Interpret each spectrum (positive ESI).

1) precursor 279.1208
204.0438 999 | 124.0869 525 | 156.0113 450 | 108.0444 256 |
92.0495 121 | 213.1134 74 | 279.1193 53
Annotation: Fragments with one fitting formula: 124.0869 C6H10N3+, 108.0444 C6H6NO+, 92.0495 C6H6N+. RT 2.4 min.

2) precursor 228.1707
186.1488 999 = C10H20NO2+ (loss of CH2N2) | 228.1705 893 = C11H22N3O2+ precursor | 60.0560 434 | 168.0736 427 |
154.1226 377 = C9H16NO+ (loss of C2H6N2O) | 179.0661 256 | 168.1375 206 = C10H18NO+ (loss of CH4N2O) | 210.0842 160 |
167.0698 128 | 109.1012 113 = C8H13+ (loss of C3H9N3O2)
Annotation: Tentative composition C11H22N3O2+. Estimated probability 0.62. RT 2.2 min.

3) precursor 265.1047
265.1049 999 = C12H18NaO5+ precursor | 161.0955 130 = C11H13O+ (loss of CH5NaO4) | 122.0708 100 | 112.0526 73 |
114.0118 72 | 50.9931 55
Annotation: Tentative composition C12H18NaO5+. This ion alone may not settle the call. Estimated probability 0.66. RT 1.9 min.

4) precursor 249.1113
249.1112 999 = C14H17O4+ precursor | 173.0962 255 = C12H13O+ (loss of C2H4O3) | 159.0800 192 = C11H11O+ (loss of C3H6O3) | 121.0647 184 = C8H9O+ (loss of C6H8O3) |
189.1276 180 | 145.1010 178 = C11H13+ (loss of C3H4O4) | 191.1064 169 = C12H15O2+ (loss of C2H2O2) | 231.1376 169 |
189.0909 140 = C12H13O2+ (loss of C2H4O2) | 109.0647 137 = C7H9O+ (loss of C7H8O3)
Annotation: Tentative composition C14H17O4+. This scan alone may not settle the call. Estimated probability 0.89. RT 2.5 min.

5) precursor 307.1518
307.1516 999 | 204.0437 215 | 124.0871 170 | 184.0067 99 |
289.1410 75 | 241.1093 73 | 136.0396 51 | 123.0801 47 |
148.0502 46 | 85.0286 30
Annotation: Tentative composition C15H24NaO5+. This scan alone may not settle the call. RT 2.4 min.

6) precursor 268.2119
60.0561 999 | 223.1542 381 = C10H23O5+ (loss of C2H7N) | 86.0714 262 | 191.1059 247 |
183.1013 245 | 89.0598 182 = C4H9O2+ (loss of C8H21NO3) | 173.0963 167 | 73.0649 150 = C4H9O+ (loss of C8H21NO4) |
117.0907 150 = C6H13O2+ (loss of C6H17NO3) | 133.0864 137 = C6H13O3+ (loss of C6H17NO2)
Annotation: Likely formula C12H26O5 ([M+NH4]+, ion C12H30NO5+). Class: Organooxygen compounds. This scan alone may not settle the call. Estimated probability 0.85. RT 2.3 min.

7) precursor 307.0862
307.0854 999 = C13H15N4O3S+ precursor | 124.0870 385 = C6H10N3+ (*Nc1nc(C)cc(C)n1) | 204.0440 351 = C6H10N3O3S+ (loss of C7H5N) | 184.0061 246 = C7H6NO3S+ (*S(=O)(=O)c1ccc(NC=O)cc1) |
289.1402 169 | 123.0792 154 = C6H9N3+• | 241.1085 116 = C13H13N4O+ (loss of H2O2S) | 120.0446 97 = C7H6NO+ (*c1ccc(NC=O)cc1) |
136.0393 95 = C7H6NO2+ (loss of C6H9N3OS) | 148.0508 69 = C7H6N3O+ (loss of C6H9NO2S)
Annotation: [M+H]+ of C13H14N4O3S, probably Cc1cc(C)nc(NS(=O)(=O)c2ccc(NC=O)cc2)n1. Class: Benzene and substituted derivatives. Estimated probability 0.71. RT 2.4 min.
Ranked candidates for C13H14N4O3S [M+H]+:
- Cc1cc(C)nc(NS(=O)(=O)c2ccc(NC=O)cc2)n1 (71%)
- none of these (29%)

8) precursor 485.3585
102.0913 999 = C5H12NO+ | 485.3585 368 = C26H49N2O6+ precursor | 302.1948 132 | 184.1681 84 |
286.7982 80 | 147.1784 71 | 154.8089 68 | 294.0730 68 |
56.9957 61 | 61.9986 55
Annotation: Tentative composition C26H49N2O6+. This scan alone may not settle the call. Estimated probability 0.78. RT 1.8 min.
Ranked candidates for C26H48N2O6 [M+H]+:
- CC1(C)CC(OC(=O)CCC(=O)OC2CC(C)(C)N(CCO)C(C)(C)C2)CC(C)(C)N1CCO (14%)
- CCON1C(C)(C)CC(OC(=O)CCC(=O)OC2CC(C)(C)N(OCC)C(C)(C)C2)CC1(C)C (6%)
- CC(O)N1C(C)(C)CC(OC(=O)CCC(=O)OC2CC(C)(C)N(C(C)O)C(C)(C)C2)CC1(C)C (3%)
- CC1(C)CC(C(CC(=O)O)(C(=O)O)C2CC(C)(C)N(CCO)C(C)(C)C2)CC(C)(C)N1CCO (3%)
- none of these (74%)

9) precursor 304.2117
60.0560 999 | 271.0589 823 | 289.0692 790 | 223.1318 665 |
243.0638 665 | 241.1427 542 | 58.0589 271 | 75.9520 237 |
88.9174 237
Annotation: Tentative composition C15H30NO5+. RT 2.5 min.

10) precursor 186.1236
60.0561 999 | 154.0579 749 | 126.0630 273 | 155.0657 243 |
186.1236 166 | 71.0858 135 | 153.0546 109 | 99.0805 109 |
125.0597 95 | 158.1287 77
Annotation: Likely formula C8H15N3O2 ([M+H]+, ion C8H16N3O2+). RT 2.0 min.

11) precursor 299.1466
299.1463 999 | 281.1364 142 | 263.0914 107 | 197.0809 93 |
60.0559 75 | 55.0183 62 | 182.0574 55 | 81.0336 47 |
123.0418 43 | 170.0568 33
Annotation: Tentative composition C13H24NaO6+. RT 2.0 min.

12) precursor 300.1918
300.1915 999 = C14H26N3O4+ precursor | 60.0560 609 | 282.1809 245 = C14H24N3O3+ (loss of H2O) | 264.1704 187 = C14H22N3O2+ (loss of 2 H2O) |
268.0697 173 | 259.0650 146 | 140.0816 120 = C6H10N3O+ (loss of C8H16O3) | 223.1328 97 = C13H19O3+ (loss of CH7N3O) |
112.0504 77 = C4H6N3O+ (loss of C10H20O3) | 57.0341 75 = C3H5O+
Annotation: Ion formula C14H26N3O4+; adduct and structure open. This scan alone may not settle the call. Estimated probability 0.90. RT 2.0 min.

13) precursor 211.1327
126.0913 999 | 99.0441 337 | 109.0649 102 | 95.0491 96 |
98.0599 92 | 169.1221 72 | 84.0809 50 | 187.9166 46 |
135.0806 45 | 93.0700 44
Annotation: Likely formula C12H18O3 ([M+H]+, ion C12H19O3+). RT 1.9 min.

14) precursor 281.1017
263.0911 999 = C14H15O5+ (loss of H2O) | 281.1006 531 = C14H17O6+ precursor | 206.0579 457 = C11H10O4+• | 221.0806 442 = C12H13O4+ (loss of C2H4O2) |
55.0183 274 = C3H3O+ | 81.0334 234 = C5H5O+ | 191.0695 139 = C11H11O3+ (loss of C3H6O3) | 223.0947 124 |
263.1186 122 | 205.0509 118
Annotation: Ion formula C14H17O6+; adduct and structure open. This scan alone may not settle the call. Estimated probability 0.96. RT 2.0 min.

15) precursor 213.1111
167.0702 999 = C9H11O3+ (loss of C2H6O) | 107.0491 508 = C7H7O+ (loss of C4H10O3) | 213.1101 395 = C11H17O4+ precursor | 163.0754 320 = C10H11O2+ (loss of CH6O2) |
195.1012 191 = C11H15O3+ (loss of H2O) | 135.0804 148 = C9H11O+ (loss of C2H6O3) | 155.0701 140 = C8H11O3+ (loss of C3H6O) | 154.1222 94 |
163.0390 85 | 140.0467 77
Annotation: Tentatively 4-(3-hydroxypropyl)-2,6-dimethoxyphenol, COc1cc(CCCO)cc(OC)c1O (C11H16O4, [M+H]+). Class: Phenols. Estimated probability 0.66. RT 2.1 min.
Ranked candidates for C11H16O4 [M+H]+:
- 4-(3-hydroxypropyl)-2,6-dimethoxyphenol, COc1cc(CCCO)cc(OC)c1O (66%)
- none of these (34%)

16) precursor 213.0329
213.0328 999 = C8H9N2O3S+ precursor | 140.0468 602 = C7H8O3+• | 155.0703 592 | 163.0390 481 |
107.0491 326 = C7H7O+ (loss of CH2N2O2S) | 131.0604 187 = C8H7N2+ (loss of H2O3S) | 135.0440 151 = C8H7O2+ (loss of H2N2OS) | 147.0552 132 = C8H7N2O+ (loss of H2O2S) |
167.0702 105 | 92.0494 73 = C6H6N+ (loss of C2H3NO3S)
Annotation: Tentative composition C8H9N2O3S+. The call may need more than this one scan. Estimated probability 0.83. RT 1.9 min.
Ranked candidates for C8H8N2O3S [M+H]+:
- 1-methylbenzimidazole-2-sulfonic acid, Cn1c(S(=O)(=O)O)nc2ccccc21 (20%)
- 6-methyl-1H-benzimidazole-2-sulfonic acid, Cc1ccc2nc(S(=O)(=O)O)[nH]c2c1 (9%)
- none of these (71%)

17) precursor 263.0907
263.0911 999 = C14H15O5+ precursor | 81.0335 527 = C5H5O+ (loss of C9H10O4) | 87.0440 207 = C4H7O2+ (loss of C10H8O3) | 55.0184 139 = C3H3O+ |
207.1029 82 | 187.0723 79 | 248.0676 72 = C13H12O5+• | 119.0860 67 = C9H11+ (loss of C5H4O5) |
175.1095 61
Annotation: Tentative composition C14H15O5+. This scan alone may not settle the call. Estimated probability 0.70. RT 2.0 min.

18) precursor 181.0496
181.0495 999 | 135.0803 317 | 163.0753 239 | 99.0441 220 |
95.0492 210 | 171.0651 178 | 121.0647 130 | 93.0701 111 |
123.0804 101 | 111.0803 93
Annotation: Ion formula C9H9O4+; adduct and structure open. RT 2.0 min.

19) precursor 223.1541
89.0598 999 = C4H9O2+ (loss of C6H14O3) | 73.0651 880 = C4H9O+ (*CCOCC) | 117.0910 738 = C6H13O2+ (*CCOCCOCC) | 137.0961 241 = C9H13O+ (loss of CH10O4) |
133.0860 231 = C6H13O3+ (loss of C4H10O2) | 123.0803 98 = C8H11O+ (loss of C2H12O4) | 205.0431 86 | 223.1539 77 = C10H23O5+ precursor |
165.0909 72 | 87.0442 68 = C4H7O2+ (loss of C6H16O3)
Annotation: [M+H]+ of C10H22O5, probably 3,6,9,12-Tetraoxatetradecan-1-ol, CCOCCOCCOCCOCCO. Class: Organooxygen compounds. Estimated probability 0.72. RT 2.3 min.
Ranked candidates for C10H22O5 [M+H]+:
- 3,6,9,12-Tetraoxatetradecan-1-ol, CCOCCOCCOCCOCCO (72%)
- none of these (28%)

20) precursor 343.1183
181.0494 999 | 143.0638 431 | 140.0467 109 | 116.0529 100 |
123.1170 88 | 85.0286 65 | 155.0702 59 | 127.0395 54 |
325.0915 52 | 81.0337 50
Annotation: Fragments with one fitting formula: 155.0702 C8H11O3+, 123.1170 C9H15+, 85.0286 C4H5O2+. RT 2.0 min.

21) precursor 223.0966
223.0966 999 = C12H15O4+ precursor | 138.0913 154 | 180.0779 72 = C10H12O3+• | 151.0756 53 = C9H11O2+ (loss of C3H4O2) |
205.1228 47 | 163.1118 44 | 98.0601 44 | 164.0467 42 = C9H8O3+• |
121.0646 38 = C8H9O+ (loss of C4H6O3) | 111.0804 37 = C7H11O+ (loss of C5H4O3)
Annotation: Ion formula C12H15O4+; adduct and structure open. Estimated probability 0.97. RT 2.4 min.

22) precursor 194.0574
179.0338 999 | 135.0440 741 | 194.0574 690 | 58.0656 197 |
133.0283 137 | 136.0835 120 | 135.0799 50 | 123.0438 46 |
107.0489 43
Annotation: Fragments with one fitting formula: 58.0656 C3H8N+. Candidate ion formulas, none certain: C6H13NO4P+ (65% of fragment height). RT 2.2 min.

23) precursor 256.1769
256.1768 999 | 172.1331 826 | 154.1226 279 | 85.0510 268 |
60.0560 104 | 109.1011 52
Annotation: Fragments with one fitting formula: 109.1011 C8H13+. RT 2.4 min.

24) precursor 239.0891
239.0888 999 = C10H16NaO5+ precursor | 221.1158 108 | 99.0442 46 = C5H7O2+ (loss of C5H9NaO3) | 125.0594 38 = C7H9O2+ (loss of C3H7NaO3) |
193.1229 34 | 165.0916 33 = C10H13O2+ (loss of H3NaO3) | 109.0651 32 = C7H9O+ (loss of C3H7NaO4) | 193.0875 31 |
107.0855 30 = C8H11+ (loss of C2H5NaO5) | 63.9889 29
Annotation: Tentative composition C10H16NaO5+. This ion alone may not settle the call. Estimated probability 0.77. RT 2.2 min.

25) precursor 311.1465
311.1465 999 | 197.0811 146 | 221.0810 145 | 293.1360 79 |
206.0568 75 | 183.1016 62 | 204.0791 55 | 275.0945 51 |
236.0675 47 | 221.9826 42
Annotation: Tentative composition C14H24NaO6+. This scan alone may not settle the call. RT 2.0 min.

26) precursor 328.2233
60.0561 999 | 127.0754 632 = C7H11O2+ | 328.2230 160 = C16H30N3O4+ precursor | 83.0492 92 = C5H7O+ |
99.0440 75 = C5H7O2+ | 310.2125 50 = C16H28N3O3+ (loss of H2O) | 105.0701 45 = C8H9+
Annotation: Tentative composition C16H30N3O4+. Estimated probability 0.87. RT 2.4 min.

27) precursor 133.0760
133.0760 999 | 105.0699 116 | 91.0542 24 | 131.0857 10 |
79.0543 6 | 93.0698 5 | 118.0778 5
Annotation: Likely formula C8H8N2 ([M+H]+, ion C8H9N2+). RT 2.3 min.

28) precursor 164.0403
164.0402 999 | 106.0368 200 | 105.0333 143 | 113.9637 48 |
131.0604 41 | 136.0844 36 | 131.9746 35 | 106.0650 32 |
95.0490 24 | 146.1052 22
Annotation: Fragments with one fitting formula: 131.0604 C8H7N2+. RT 2.3 min.

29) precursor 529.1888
529.1887 999 = C22H34NaO13+ precursor | 317.0837 334 = C11H18NaO9+ | 205.0473 154 = C9H10NaO4+ | 102.0910 121 |
146.1175 95 | 234.0885 93 = C13H14O4+• | 50.0433 57
Annotation: Likely formula C22H34O13 ([M+Na]+, ion C22H34NaO13+). This scan alone may not settle the call. Estimated probability 0.90. RT 2.2 min.

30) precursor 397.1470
397.1460 999 = C17H26NaO9+ precursor | 234.0863 178 = C11H15NaO4+• | 235.0939 150 = C11H16NaO4+ (loss of C6H10O5) | 60.0560 47 |
185.0415 46 = C6H10NaO5+ | 174.0244 18
Annotation: Tentatively Dihydrosyringin, COc1cc(CCCO)cc(OC)c1OC1OC(CO)C(O)C(O)C1O or a related isomer (C17H26O9, [M+Na]+). Estimated probability 0.51. RT 2.1 min.
Ranked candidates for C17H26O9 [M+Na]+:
- Dihydrosyringin, COc1cc(CCCO)cc(OC)c1OC1OC(CO)C(O)C(O)C1O (25%)
- COc1cc(CCCO)cc(CO)c1OC1OC(CO)C(O)C(O)C1O (9%)
- none of these (66%)

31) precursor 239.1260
239.1256 999 = C11H20NaO4+ precursor | 221.1154 103 = C11H18NaO3+ (loss of H2O) | 99.0443 45 = C5H7O2+ (loss of C6H13NaO2) | 109.0650 42 = C7H9O+ (loss of C4H11NaO3) |
125.0600 32 = C7H9O2+ (loss of C4H11NaO2) | 111.0805 31 = C7H11O+ (loss of C4H9NaO3) | 177.0912 31 | 179.1065 30 = C11H15O2+ (loss of H5NaO2) |
102.9237 29 | 181.0849 28
Annotation: Tentative composition C11H20NaO4+. This scan alone may not settle the call. Estimated probability 0.86. RT 2.2 min.

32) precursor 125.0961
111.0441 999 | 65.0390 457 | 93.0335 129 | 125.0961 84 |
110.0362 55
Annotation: Ion formula C8H13O+; adduct and structure open. Some main peaks are unassigned, so the spectrum may be mixed. RT 2.4 min.

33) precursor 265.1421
265.1416 999 = C13H22NaO4+ precursor | 207.0995 268 = C10H16NaO3+ (loss of C3H6O) | 102.0913 156 | 205.1224 107 = C13H17O2+ (loss of H5NaO2) |
247.1335 105 | 99.0444 98 = C5H7O2+ (loss of C8H15NaO2) | 187.1121 74 = C13H15O+ (loss of H7NaO3) | 187.0759 69 |
247.0968 68 | 205.0855 59
Annotation: Tentative composition C13H22NaO4+. This ion alone may not settle the call. Estimated probability 0.52. RT 2.3 min.

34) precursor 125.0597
125.0597 999 = C7H9O2+ precursor | 55.9349 546 | 84.9598 537 | 97.0648 478 = C6H9O+ (loss of CO) |
69.0338 412 = C4H5O+ (loss of C3H4O) | 79.0544 330 = C6H7+ (loss of CH2O2) | 110.0361 308 = C6H6O2+• | 107.0856 225 |
81.0701 205 = C6H9+ (loss of CO2) | 97.0074 173
Annotation: Ion formula C7H9O2+; adduct and structure open. Estimated probability 1.00. RT 2.0 min.
Ranked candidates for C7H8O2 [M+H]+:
- Guaiacol, COc1ccccc1O (17%)
- 4-Methylcatechol, Cc1ccc(O)c(O)c1 (5%)
- Methylhydroquinone, Cc1cc(O)ccc1O (4%)
- 4-Methoxyphenol, COc1ccc(O)cc1 (4%)
- 3-methylcatechol, Cc1cccc(O)c1O (3%)
- none of these (67%)

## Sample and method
Source given for the study: environmental samples
Acquired on: Q Exactive
Method: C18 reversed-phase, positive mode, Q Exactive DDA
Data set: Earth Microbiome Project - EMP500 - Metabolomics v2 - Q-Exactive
